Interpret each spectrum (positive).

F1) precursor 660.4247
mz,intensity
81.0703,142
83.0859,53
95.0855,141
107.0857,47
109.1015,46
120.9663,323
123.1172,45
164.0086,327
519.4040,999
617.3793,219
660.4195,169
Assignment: Peaks explained: 617.3793 C30H59NaO9P+, 519.4040 C30H56NaO5+, 164.0086 C2H8NNaO4P+, 81.0703 C6H9+. A weak lead: PE 27:0;O, C32H64NO9P, [M+Na]+. Eluted at 5.5 min.

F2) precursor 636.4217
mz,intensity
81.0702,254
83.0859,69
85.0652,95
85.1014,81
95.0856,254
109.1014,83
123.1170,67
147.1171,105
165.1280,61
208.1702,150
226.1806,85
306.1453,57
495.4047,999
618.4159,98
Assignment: Assigned ions: 495.4047 C30H55O5+, 208.1702 C13H22NO+, 95.0856 C7H11+, 81.0702 C6H9+. A weak lead: PE 27:1;O, C32H62NO9P, [M+H]+. Eluted at 5.7 min.

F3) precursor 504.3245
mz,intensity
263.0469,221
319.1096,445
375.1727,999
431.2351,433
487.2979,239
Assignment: Peaks explained: 375.1727 C21H28O4P+, 319.1096 C17H20O4P+. Tentatively CC(C)(C)c1cc2c(c(C(C)(C)C)c1)OP(=O)(O)Oc1c(cc(C(C)(C)C)cc1C(C)(C)C)C2 (C29H43O4P, [M+NH4]+). Eluted at 5.6 min.
Possible structures for C29H43O4P [M+NH4]+ (probability): CC(C)(C)c1cc2c(c(C(C)(C)C)c1)OP(=O)(O)Oc1c(cc(C(C)(C)C)cc1C(C)(C)C)C2: 0.63; none of these: 0.37

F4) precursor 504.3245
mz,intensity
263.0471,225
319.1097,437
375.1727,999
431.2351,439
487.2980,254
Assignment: Fragments: 431.2351 C25H36O4P+, 375.1727 C21H28O4P+, 319.1097 C17H20O4P+. Tentatively CC(C)(C)c1cc2c(c(C(C)(C)C)c1)OP(=O)(O)Oc1c(cc(C(C)(C)C)cc1C(C)(C)C)C2 (C29H43O4P, [M+NH4]+). Eluted at 5.7 min.
Possible structures for C29H43O4P [M+NH4]+ (probability): CC(C)(C)c1cc2c(c(C(C)(C)C)c1)OP(=O)(O)Oc1c(cc(C(C)(C)C)cc1C(C)(C)C)C2: 0.63; none of these: 0.37

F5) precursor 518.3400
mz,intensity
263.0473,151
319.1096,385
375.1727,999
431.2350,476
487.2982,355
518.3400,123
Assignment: Ranked ion formulas (unconfirmed): C30H49NO4P+, score 0.42. Losses from the precursor: CH5N to 487.2982. Eluted at 5.8 min.

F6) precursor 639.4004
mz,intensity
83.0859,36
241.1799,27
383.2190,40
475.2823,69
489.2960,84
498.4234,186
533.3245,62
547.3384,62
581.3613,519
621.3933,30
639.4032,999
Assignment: Ion C40H56NaO5+, likely [M+Na]+ of C40H56O5; structure open. Another ion of the same compound would help confirm this. Eluted at 5.6 min.

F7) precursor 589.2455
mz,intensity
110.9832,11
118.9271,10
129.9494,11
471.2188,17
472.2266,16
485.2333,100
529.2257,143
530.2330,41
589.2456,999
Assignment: Ion formula probably C35H33N4O5+. Eluted at 5.7 min.

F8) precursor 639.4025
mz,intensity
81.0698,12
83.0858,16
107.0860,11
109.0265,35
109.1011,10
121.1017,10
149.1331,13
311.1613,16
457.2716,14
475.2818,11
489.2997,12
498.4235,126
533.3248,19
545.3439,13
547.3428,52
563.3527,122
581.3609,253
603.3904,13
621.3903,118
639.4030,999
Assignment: Ion C40H56NaO5+, likely [M+Na]+ of C40H56O5; structure open. Another ion of the same compound would help confirm this. Eluted at 5.5 min.

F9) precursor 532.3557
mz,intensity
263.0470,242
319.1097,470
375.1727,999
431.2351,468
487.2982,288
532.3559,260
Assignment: Ranked ion formulas (unconfirmed): C31H51NO4P+, score 0.39. Losses from the precursor: C2H7N to 487.2982. Eluted at 5.7 min.

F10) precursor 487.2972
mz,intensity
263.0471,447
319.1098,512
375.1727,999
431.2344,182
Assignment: Main product ions: 431.2344 C25H36O4P+, 375.1727 C21H28O4P+, 319.1098 C17H20O4P+, 263.0471 C13H12O4P+. Tentatively CC(C)(C)c1cc2c(c(C(C)(C)C)c1)OP(=O)(O)Oc1c(cc(C(C)(C)C)cc1C(C)(C)C)C2 (C29H43O4P, [M+H]+). Likely class: Organic phosphoric acids and derivatives. Eluted at 5.7 min.
Possible structures for C29H43O4P [M+H]+ (probability): CC(C)(C)c1cc2c(c(C(C)(C)C)c1)OP(=O)(O)Oc1c(cc(C(C)(C)C)cc1C(C)(C)C)C2: 0.54; CC(C)(C)c1ccc2c(C(C)(C)C)c1Cc1c(C(C)(C)C)ccc(c1C(C)(C)C)OP(=O)(O)O2: 0.04; COP1(=O)Oc2c(cc(C(C)(C)C)cc2C(C)(C)C)-c2cc(C(C)(C)C)cc(C(C)(C)C)c2O1: 0.04; CC(C)(C)c1cc2c(c(C(C)(C)C)c1)Cc1c(cc(C(C)(C)C)cc1C(C)(C)C)OP(=O)(O)O2: 0.04; none of these: 0.34

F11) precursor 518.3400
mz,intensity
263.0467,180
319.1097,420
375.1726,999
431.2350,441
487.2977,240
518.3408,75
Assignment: Ranked ion formulas (unconfirmed): C30H49NO4P+, score 0.42. Losses from the precursor: CH5N to 487.2977. Eluted at 5.7 min.

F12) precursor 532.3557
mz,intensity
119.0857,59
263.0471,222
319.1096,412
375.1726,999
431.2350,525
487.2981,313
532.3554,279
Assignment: Ranked ion formulas (unconfirmed): C31H51NO4P+, score 0.37. Losses from the precursor: C2H7N to 487.2981. By mass alone: 119.0857 C9H11+. Eluted at 5.6 min.

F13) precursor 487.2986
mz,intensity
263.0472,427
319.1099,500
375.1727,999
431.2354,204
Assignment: Main product ions: 431.2354 C25H36O4P+, 375.1727 C21H28O4P+, 319.1099 C17H20O4P+, 263.0472 C13H12O4P+. Tentatively CC(C)(C)c1cc2c(c(C(C)(C)C)c1)OP(=O)(O)Oc1c(cc(C(C)(C)C)cc1C(C)(C)C)C2 (C29H43O4P, [M+H]+). Likely class: Organic phosphoric acids and derivatives. Eluted at 5.8 min.
Possible structures for C29H43O4P [M+H]+ (probability): CC(C)(C)c1cc2c(c(C(C)(C)C)c1)OP(=O)(O)Oc1c(cc(C(C)(C)C)cc1C(C)(C)C)C2: 0.54; CC(C)(C)c1ccc2c(C(C)(C)C)c1Cc1c(C(C)(C)C)ccc(c1C(C)(C)C)OP(=O)(O)O2: 0.04; COP1(=O)Oc2c(cc(C(C)(C)C)cc2C(C)(C)C)-c2cc(C(C)(C)C)cc(C(C)(C)C)c2O1: 0.04; CC(C)(C)c1cc2c(c(C(C)(C)C)c1)Cc1c(cc(C(C)(C)C)cc1C(C)(C)C)OP(=O)(O)O2: 0.04; none of these: 0.34

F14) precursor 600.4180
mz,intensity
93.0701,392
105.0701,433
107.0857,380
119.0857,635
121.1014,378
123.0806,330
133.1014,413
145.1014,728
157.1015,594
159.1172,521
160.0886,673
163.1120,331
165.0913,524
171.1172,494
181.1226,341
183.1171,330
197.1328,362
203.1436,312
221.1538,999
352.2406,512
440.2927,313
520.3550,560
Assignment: Ranked ion formulas (unconfirmed): C36H59NO4P+, score 0.20. By mass alone: 171.1172 C13H15+, 159.1172 C12H15+, 157.1015 C12H13+, 145.1014 C11H13+, 119.0857 C9H11+. Eluted at 5.8 min.

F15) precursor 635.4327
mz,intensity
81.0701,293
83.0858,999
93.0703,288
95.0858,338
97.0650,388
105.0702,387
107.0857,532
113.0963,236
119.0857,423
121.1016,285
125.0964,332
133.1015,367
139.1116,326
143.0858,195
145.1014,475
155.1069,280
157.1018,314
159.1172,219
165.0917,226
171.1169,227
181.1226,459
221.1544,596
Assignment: Ion formula probably C40H59O6+. Another ion of the same compound would help confirm this. Eluted at 5.4 min.

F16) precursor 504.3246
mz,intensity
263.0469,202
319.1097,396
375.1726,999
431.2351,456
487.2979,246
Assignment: Fragment formulas: 431.2351 C25H36O4P+, 375.1726 C21H28O4P+. Tentatively CC(C)(C)c1cc2c(c(C(C)(C)C)c1)OP(=O)(O)Oc1c(cc(C(C)(C)C)cc1C(C)(C)C)C2 (C29H43O4P, [M+NH4]+). Eluted at 5.8 min.
Possible structures for C29H43O4P [M+NH4]+ (probability): CC(C)(C)c1cc2c(c(C(C)(C)C)c1)OP(=O)(O)Oc1c(cc(C(C)(C)C)cc1C(C)(C)C)C2: 0.63; none of these: 0.37

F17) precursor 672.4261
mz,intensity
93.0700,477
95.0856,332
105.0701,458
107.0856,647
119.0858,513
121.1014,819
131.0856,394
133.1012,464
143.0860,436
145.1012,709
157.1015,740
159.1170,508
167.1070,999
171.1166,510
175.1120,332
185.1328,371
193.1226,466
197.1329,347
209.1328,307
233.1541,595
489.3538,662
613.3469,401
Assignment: Ranked ion formulas (unconfirmed): C42H58NO6+, score 0.28. By mass alone: 157.1015 C12H13+, 145.1012 C11H13+, 121.1014 C9H13+, 119.0858 C9H11+, 107.0856 C8H11+. Eluted at 5.5 min.

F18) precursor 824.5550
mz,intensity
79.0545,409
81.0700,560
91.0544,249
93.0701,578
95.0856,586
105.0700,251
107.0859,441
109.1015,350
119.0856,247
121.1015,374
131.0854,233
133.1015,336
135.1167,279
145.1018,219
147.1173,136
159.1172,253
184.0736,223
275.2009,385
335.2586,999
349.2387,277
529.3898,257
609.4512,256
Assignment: By mass alone: 107.0859 C8H11+, 95.0856 C7H11+, 93.0701 C7H9+, 81.0700 C6H9+, 79.0545 C6H7+. Eluted at 5.6 min.

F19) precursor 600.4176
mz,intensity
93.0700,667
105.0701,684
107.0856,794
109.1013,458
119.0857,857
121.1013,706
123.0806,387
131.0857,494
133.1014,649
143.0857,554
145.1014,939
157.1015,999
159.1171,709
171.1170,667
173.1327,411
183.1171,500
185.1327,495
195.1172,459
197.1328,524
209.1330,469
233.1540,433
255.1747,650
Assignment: Ranked ion formulas (unconfirmed): C36H59NO4P+, score 0.13. By mass alone: 159.1171 C12H15+, 157.1015 C12H13+, 145.1014 C11H13+, 119.0857 C9H11+, 107.0856 C8H11+. Eluted at 5.5 min.

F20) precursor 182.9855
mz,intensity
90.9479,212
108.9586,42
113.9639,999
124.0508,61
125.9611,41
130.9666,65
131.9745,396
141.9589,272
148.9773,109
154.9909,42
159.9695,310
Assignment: Reads as inorganic or metal-containing ion. Eluted at 5.4 min.

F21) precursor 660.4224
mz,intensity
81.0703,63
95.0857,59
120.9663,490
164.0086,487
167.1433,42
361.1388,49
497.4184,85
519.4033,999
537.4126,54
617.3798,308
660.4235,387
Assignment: Fragments: 617.3798 C30H59NaO9P+, 519.4033 C30H56NaO5+, 164.0086 C2H8NNaO4P+. A weak lead: PE 27:0;O, C32H64NO9P, [M+Na]+. Eluted at 5.5 min.

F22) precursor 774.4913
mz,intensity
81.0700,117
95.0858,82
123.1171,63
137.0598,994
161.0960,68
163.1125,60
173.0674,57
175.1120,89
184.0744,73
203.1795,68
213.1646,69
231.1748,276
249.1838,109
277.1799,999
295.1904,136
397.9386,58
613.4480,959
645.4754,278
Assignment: By mass alone: 163.1125 C11H15O+, 123.1171 C9H15+, 95.0858 C7H11+, 81.0700 C6H9+. Eluted at 5.8 min.

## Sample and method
Organism or sample type: Cucumis melo
Acquired on: Q Exactive
Treatment: Pseudomonas 1606 and 3610 together
Material: leaf 1
Data set: bacterized plants
